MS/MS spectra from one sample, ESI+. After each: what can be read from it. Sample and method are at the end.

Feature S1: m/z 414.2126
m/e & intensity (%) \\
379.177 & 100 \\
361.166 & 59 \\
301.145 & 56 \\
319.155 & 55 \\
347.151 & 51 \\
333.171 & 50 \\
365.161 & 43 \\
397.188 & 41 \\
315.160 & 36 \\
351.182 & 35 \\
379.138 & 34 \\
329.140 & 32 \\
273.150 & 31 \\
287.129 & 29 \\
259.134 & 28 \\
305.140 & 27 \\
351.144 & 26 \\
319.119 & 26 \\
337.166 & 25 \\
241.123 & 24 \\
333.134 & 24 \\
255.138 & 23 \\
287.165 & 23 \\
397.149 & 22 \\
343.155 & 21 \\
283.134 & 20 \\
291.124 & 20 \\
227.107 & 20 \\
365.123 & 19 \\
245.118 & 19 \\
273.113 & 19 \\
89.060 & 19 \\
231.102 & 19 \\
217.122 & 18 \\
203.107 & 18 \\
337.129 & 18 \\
Likely formula C20H28O8 ([M+NH4]+, ion C20H32NO8+). Retention 6.5 min.

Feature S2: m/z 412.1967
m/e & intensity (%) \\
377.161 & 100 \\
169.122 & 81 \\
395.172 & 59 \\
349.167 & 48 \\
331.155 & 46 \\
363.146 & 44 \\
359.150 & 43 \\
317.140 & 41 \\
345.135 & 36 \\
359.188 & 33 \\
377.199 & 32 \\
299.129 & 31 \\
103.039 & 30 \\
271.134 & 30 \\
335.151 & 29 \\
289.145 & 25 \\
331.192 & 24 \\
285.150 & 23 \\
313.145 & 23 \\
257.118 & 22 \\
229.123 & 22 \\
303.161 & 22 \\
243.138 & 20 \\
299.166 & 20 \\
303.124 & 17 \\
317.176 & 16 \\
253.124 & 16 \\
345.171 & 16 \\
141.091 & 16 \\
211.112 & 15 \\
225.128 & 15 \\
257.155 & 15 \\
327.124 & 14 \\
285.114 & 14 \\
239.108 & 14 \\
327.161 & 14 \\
Likely formula C20H26O8 ([M+NH4]+, ion C20H30NO8+). Retention 6.6 min.

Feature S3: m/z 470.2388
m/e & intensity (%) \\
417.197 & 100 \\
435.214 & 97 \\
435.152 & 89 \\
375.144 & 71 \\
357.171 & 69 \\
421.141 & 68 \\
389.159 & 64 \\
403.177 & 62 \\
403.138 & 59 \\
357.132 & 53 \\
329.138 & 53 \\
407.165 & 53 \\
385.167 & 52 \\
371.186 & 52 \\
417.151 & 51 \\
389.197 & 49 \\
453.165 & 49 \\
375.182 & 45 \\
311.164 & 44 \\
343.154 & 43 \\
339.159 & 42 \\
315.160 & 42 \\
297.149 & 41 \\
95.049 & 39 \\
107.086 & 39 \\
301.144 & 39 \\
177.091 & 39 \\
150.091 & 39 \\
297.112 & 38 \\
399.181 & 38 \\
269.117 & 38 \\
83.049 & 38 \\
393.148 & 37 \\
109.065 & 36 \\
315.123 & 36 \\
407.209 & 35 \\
The ion is C23H36NO9+. Retention 6.5 min.

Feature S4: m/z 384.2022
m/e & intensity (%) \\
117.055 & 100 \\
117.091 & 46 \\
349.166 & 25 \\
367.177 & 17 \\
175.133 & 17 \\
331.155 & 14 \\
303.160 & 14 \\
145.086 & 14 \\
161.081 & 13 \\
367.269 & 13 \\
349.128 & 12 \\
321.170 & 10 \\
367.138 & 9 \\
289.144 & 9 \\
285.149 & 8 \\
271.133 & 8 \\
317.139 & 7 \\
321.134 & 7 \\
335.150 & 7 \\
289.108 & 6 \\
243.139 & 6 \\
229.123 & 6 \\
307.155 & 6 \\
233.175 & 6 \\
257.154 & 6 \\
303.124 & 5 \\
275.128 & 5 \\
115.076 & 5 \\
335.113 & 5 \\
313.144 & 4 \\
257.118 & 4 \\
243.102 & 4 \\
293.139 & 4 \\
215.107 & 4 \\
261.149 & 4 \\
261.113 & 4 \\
Likely formula C19H26O7 ([M+NH4]+, ion C19H30NO7+). (p = 0.88). Retention 6.2 min.
Peak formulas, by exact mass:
- 115.076: C6H11O2+
- 117.055: C5H9O3+
- 117.091: C6H13O2+
- 145.086: C7H13O3+
- 161.081: C7H13O4+
- 175.133: C9H19O3+
- 233.175: C12H25O4+
- 243.139: C16H19O2+
- 257.118: C16H17O3+
- 257.154: C17H21O2+
- 261.149: C16H21O3+
- 271.133: C17H19O3+
- 275.128: C16H19O4+
- 285.149: C18H21O3+ (CH9NO4 lost)
- 289.108: C16H17O5+ (C3H13NO2 lost)
- 289.144: C17H21O4+ (C2H9NO3 lost)
- 293.139: C16H21O5+ (C3H9NO2 lost)
- 303.124: C17H19O5+ (C2H11NO2 lost)
- 303.160: C18H23O4+ (CH7NO3 lost)
- 307.155: C17H23O5+ (C2H7NO2 lost)
- 313.144: C19H21O4+ (H9NO3 lost)
- 317.139: C18H21O5+ (CH9NO2 lost)
- 321.134: C17H21O6+ (C2H9NO lost)
- 321.170: C18H25O5+ (CH5NO2 lost)
- 331.155: C19H23O5+ (2 H2O + NH3 lost)
- 335.150: C18H23O6+ (CH7NO lost)
- 349.166: C19H25O6+ (H2O + NH3 lost)
- 367.177: C19H27O7+ (NH3 lost)

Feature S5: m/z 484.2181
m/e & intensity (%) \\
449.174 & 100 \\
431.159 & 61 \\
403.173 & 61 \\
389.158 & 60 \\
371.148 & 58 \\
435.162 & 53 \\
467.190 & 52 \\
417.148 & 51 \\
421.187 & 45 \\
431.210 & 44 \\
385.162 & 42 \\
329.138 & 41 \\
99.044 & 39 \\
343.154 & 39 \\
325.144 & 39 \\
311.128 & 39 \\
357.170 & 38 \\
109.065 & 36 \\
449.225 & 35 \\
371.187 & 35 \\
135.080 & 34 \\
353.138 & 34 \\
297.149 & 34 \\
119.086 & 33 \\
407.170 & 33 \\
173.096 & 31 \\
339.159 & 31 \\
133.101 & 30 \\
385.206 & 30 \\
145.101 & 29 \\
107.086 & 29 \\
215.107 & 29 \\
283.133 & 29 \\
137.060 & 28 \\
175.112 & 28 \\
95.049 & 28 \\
Likely formula C23H30O10 ([M+NH4]+, ion C23H34NO10+). This scan alone may not settle the call. (p = 0.91). Retention 6.5 min.
Peak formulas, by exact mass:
- 95.049: C6H7O+
- 99.044: C5H7O2+
- 107.086: C8H11+
- 109.065: C7H9O+
- 119.086: C9H11+
- 133.101: C10H13+
- 135.080: C9H11O+
- 137.060: C8H9O2+
- 145.101: C11H13+
- 173.096: C12H13O+
- 175.112: C12H15O+
- 215.107: C14H15O2+
- 325.144: C20H21O4+
- 339.159: C21H23O4+
- 343.154: C20H23O5+
- 353.138: C21H21O5+
- 357.170: C21H25O5+
- 371.187: C22H27O5+
- 407.170: C21H27O8+ (C2H7NO2 lost)
- 421.187: C22H29O8+ (CH5NO2 lost)

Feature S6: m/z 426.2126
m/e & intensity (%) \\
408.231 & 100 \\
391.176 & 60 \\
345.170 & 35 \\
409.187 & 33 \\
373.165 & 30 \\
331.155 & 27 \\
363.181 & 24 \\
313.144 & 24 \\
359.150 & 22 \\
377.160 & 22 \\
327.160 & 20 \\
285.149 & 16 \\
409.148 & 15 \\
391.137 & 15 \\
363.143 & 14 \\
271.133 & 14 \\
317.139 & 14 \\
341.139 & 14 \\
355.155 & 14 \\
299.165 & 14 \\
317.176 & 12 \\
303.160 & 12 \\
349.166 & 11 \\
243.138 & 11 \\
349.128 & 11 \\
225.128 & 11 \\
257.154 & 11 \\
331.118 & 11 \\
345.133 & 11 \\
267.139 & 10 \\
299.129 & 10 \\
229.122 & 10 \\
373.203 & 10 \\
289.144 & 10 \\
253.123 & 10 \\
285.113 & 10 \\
Likely formula C21H28O8 ([M+NH4]+, ion C21H32NO8+). (p = 0.99). Retention 6.3 min.
Peak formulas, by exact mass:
- 225.128: C16H17O+
- 229.122: C15H17O2+
- 243.138: C16H19O2+
- 257.154: C17H21O2+
- 267.139: C18H19O2+
- 285.149: C18H21O3+
- 289.144: C17H21O4+
- 299.129: C18H19O4+
- 299.165: C19H23O3+
- 303.160: C18H23O4+
- 313.144: C19H21O4+
- 317.139: C18H21O5+
- 317.176: C19H25O4+
- 327.160: C20H23O4+ (CH9NO4 lost)
- 331.118: C18H19O6+ (C3H13NO2 lost)
- 331.155: C19H23O5+ (C2H9NO3 lost)
- 341.139: C20H21O5+ (CH11NO3 lost)
- 345.133: C19H21O6+ (C2H11NO2 lost)
- 345.170: C20H25O5+ (CH7NO3 lost)
- 349.128: C18H21O7+ (C3H11NO lost)
- 349.166: C19H25O6+ (C2H7NO2 lost)
- 355.155: C21H23O5+ (H9NO3 lost)
- 359.150: C20H23O6+ (CH9NO2 lost)
- 363.143: C19H23O7+ (C2H9NO lost)
- 363.181: C20H27O6+ (CH5NO2 lost)
- 373.165: C21H25O6+ (2 H2O + NH3 lost)
- 377.160: C20H25O7+ (CH7NO lost)
- 391.176: C21H27O7+ (H2O + NH3 lost)
- 409.187: C21H29O8+ (NH3 lost)

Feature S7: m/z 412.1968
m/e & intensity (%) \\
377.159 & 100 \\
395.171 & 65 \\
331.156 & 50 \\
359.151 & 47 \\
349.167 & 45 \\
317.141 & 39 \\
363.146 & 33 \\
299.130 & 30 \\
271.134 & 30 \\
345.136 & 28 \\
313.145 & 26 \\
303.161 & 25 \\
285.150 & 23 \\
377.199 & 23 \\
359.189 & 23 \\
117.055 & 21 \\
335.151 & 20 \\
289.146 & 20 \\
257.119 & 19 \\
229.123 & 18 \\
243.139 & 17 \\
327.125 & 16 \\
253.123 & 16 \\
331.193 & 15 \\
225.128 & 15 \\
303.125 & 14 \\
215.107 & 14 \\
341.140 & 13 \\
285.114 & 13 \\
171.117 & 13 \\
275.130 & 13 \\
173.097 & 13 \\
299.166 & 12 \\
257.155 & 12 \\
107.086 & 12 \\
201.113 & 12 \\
The ion is C20H30NO8+. This scan alone may not settle the call. Retention 6.2 min.

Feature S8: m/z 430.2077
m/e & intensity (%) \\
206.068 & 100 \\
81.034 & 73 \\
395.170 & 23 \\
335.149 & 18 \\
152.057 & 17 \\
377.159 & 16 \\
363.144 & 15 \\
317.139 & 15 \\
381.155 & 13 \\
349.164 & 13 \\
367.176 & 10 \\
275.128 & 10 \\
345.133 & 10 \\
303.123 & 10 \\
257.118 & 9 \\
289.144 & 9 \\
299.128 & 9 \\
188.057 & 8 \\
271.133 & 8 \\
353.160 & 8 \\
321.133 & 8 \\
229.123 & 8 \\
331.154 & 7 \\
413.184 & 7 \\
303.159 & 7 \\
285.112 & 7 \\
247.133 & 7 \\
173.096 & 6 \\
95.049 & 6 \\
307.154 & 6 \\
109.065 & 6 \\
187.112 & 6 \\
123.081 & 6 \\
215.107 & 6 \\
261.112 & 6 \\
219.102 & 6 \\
Likely formula C20H28O9 ([M+NH4]+, ion C20H32NO9+). This scan alone may not settle the call. (p = 0.93). Retention 6.4 min.
Peak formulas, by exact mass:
- 81.034: C5H5O+
- 95.049: C6H7O+
- 109.065: C7H9O+
- 123.081: C8H11O+
- 173.096: C12H13O+
- 187.112: C13H15O+
- 215.107: C14H15O2+
- 219.102: C13H15O3+
- 229.123: C15H17O2+
- 247.133: C15H19O3+
- 271.133: C17H19O3+
- 285.112: C17H17O4+
- 289.144: C17H21O4+
- 299.128: C18H19O4+
- 303.123: C17H19O5+
- 303.159: C18H23O4+
- 307.154: C17H23O5+
- 317.139: C18H21O5+
- 321.133: C17H21O6+
- 331.154: C19H23O5+ (CH9NO4 lost)
- 335.149: C18H23O6+ (C2H9NO3 lost)
- 345.133: C19H21O6+ (CH11NO3 lost)
- 349.164: C19H25O6+ (CH7NO3 lost)
- 353.160: C18H25O7+ (C2H7NO2 lost)
- 363.144: C19H23O7+ (CH9NO2 lost)
- 367.176: C19H27O7+ (CH5NO2 lost)
- 377.159: C20H25O7+ (2 H2O + NH3 lost)
- 381.155: C19H25O8+ (CH7NO lost)
- 395.170: C20H27O8+ (H2O + NH3 lost)

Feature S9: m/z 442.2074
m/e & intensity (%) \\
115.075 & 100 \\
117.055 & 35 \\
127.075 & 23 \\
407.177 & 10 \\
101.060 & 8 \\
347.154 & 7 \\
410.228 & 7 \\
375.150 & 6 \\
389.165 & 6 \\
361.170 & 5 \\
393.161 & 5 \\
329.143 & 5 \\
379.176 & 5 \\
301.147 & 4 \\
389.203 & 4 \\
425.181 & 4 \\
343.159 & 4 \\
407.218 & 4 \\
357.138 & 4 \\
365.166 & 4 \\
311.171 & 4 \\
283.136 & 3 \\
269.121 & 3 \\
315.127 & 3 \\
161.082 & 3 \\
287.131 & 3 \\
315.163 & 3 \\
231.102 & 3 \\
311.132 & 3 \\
Likely formula C21H28O9 ([M+NH4]+, ion C21H32NO9+). This scan alone may not settle the call. (p = 0.92). Retention 6.4 min.
Peak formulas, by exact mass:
- 101.060: C5H9O2+
- 115.075: C6H11O2+
- 117.055: C5H9O3+
- 127.075: C7H11O2+
- 379.176: C20H27O7+ (CH5NO2 lost)

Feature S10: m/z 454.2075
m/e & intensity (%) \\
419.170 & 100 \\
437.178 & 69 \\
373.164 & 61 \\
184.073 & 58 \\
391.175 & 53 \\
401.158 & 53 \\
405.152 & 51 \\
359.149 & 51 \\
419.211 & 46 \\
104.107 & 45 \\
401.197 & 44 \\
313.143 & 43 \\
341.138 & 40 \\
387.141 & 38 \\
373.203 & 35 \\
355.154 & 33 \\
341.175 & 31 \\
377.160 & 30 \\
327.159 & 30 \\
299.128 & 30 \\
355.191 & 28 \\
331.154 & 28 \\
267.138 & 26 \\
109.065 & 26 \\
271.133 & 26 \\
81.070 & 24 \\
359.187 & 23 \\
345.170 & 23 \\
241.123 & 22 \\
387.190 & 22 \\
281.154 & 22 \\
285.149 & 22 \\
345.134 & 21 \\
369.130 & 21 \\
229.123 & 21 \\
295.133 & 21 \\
Mass differences fit H2O + NH3 to 419.170. By mass alone: 109.065 C7H9O+, 104.107 C5H14NO+, 81.070 C6H9+. Retention 6.4 min.

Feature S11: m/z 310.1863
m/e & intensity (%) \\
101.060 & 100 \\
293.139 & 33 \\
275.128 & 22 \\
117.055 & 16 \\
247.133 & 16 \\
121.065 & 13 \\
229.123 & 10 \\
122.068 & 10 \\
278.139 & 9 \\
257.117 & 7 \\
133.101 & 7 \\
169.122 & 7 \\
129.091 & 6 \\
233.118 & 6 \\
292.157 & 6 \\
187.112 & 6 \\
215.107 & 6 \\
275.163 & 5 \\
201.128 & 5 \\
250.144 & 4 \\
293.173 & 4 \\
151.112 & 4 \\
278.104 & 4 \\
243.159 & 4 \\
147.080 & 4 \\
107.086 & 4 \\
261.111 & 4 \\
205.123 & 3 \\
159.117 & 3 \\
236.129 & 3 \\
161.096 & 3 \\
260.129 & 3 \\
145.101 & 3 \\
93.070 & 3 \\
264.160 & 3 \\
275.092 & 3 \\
Ion formula probably C13H28NO7+. (p = 0.54). Retention 6.2 min.
Peak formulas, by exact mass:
- 101.060: C5H9O2+
- 117.055: C5H9O3+
- 121.065: C8H9O+
- 129.091: C7H13O2+
- 133.101: C10H13+
- 147.080: C10H11O+
- 151.112: C10H15O+
- 169.122: C10H17O2+

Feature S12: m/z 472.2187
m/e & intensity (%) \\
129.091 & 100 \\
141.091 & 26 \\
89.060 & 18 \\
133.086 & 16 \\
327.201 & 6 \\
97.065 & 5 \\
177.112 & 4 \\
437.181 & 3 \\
Likely formula C22H30O10 ([M+NH4]+, ion C22H34NO10+). (p = 0.72). Retention 6.2 min.
Peak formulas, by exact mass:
- 89.060: C4H9O2+
- 97.065: C6H9O+
- 129.091: C7H13O2+
- 133.086: C6H13O3+
- 141.091: C8H13O2+

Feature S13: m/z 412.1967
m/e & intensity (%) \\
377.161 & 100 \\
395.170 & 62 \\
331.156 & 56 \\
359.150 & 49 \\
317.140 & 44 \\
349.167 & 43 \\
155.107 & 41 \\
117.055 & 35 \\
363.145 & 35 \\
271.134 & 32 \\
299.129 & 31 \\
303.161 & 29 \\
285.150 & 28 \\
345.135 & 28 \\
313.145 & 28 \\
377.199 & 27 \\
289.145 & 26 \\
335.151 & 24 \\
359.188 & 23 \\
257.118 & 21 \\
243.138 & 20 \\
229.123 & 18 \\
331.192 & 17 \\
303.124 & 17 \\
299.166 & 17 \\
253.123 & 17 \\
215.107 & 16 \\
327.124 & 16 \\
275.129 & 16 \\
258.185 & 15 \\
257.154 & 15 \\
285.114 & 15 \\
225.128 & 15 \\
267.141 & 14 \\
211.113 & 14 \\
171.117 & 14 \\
Likely formula C20H26O8 ([M+NH4]+, ion C20H30NO8+). Retention 6.3 min.

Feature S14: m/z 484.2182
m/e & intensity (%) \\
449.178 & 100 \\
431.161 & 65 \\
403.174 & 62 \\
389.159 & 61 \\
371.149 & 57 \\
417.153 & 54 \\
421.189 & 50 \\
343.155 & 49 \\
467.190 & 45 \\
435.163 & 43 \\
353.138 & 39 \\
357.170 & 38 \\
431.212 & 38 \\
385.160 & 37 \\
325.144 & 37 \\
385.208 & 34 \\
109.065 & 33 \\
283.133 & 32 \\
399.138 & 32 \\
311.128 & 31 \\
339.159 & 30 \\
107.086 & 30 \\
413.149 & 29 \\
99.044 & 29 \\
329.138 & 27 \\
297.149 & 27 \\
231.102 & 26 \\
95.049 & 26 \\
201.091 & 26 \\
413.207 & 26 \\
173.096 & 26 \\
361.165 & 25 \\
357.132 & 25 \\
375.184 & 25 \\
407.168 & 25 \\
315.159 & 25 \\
Likely formula C23H30O10 ([M+NH4]+, ion C23H34NO10+). Retention 6.2 min.

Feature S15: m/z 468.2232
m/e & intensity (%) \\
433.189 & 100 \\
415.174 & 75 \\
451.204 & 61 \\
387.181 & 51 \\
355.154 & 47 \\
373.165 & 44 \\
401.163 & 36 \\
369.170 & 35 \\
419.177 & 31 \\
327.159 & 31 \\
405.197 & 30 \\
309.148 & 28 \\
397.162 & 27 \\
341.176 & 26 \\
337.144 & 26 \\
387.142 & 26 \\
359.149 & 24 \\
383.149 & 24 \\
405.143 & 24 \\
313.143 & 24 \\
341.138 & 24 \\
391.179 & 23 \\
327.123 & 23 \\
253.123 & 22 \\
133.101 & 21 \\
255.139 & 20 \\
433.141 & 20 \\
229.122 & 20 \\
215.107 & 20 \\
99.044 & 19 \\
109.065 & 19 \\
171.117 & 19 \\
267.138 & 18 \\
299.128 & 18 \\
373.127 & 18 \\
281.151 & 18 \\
Likely formula C23H30O9 ([M+NH4]+, ion C23H34NO9+). (p = 0.94). Retention 6.3 min.
Peak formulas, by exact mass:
- 99.044: C5H7O2+
- 109.065: C7H9O+
- 133.101: C10H13+
- 171.117: C13H15+
- 215.107: C14H15O2+
- 229.122: C15H17O2+
- 253.123: C17H17O2+
- 255.139: C17H19O2+
- 309.148: C20H21O3+
- 327.159: C20H23O4+
- 337.144: C21H21O4+
- 341.138: C20H21O5+
- 341.176: C21H25O4+
- 355.154: C21H23O5+
- 359.149: C20H23O6+
- 369.170: C22H25O5+ (CH9NO4 lost)
- 373.165: C21H25O6+ (C2H9NO3 lost)
- 383.149: C22H23O6+ (CH11NO3 lost)
- 387.181: C22H27O6+ (CH7NO3 lost)

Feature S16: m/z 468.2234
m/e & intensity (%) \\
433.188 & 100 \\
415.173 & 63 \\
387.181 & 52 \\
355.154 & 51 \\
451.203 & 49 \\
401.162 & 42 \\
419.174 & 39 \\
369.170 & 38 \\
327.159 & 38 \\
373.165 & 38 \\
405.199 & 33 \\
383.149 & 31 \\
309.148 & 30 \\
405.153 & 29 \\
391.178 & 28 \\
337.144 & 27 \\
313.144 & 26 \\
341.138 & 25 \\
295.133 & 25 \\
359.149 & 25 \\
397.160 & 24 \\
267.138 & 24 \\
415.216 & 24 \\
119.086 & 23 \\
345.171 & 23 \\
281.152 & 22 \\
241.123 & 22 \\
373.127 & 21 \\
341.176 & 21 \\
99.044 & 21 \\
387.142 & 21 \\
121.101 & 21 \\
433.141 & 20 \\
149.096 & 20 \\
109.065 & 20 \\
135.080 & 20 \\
The ion is C23H34NO9+. (p = 0.99). Retention 6.4 min.
Peak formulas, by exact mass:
- 99.044: C5H7O2+
- 109.065: C7H9O+
- 119.086: C9H11+
- 121.101: C9H13+
- 135.080: C9H11O+
- 149.096: C10H13O+
- 241.123: C16H17O2+
- 309.148: C20H21O3+
- 327.159: C20H23O4+
- 337.144: C21H21O4+
- 341.138: C20H21O5+
- 341.176: C21H25O4+
- 345.171: C20H25O5+
- 355.154: C21H23O5+
- 359.149: C20H23O6+
- 369.170: C22H25O5+ (CH9NO4 lost)
- 373.165: C21H25O6+ (C2H9NO3 lost)
- 383.149: C22H23O6+ (CH11NO3 lost)
- 387.181: C22H27O6+ (CH7NO3 lost)
- 405.199: C18H31NO9+•

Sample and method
Source given for the study: Ocean Environmental Samples
Acquired on: Q Exactive
Method: Q Exactive
Project: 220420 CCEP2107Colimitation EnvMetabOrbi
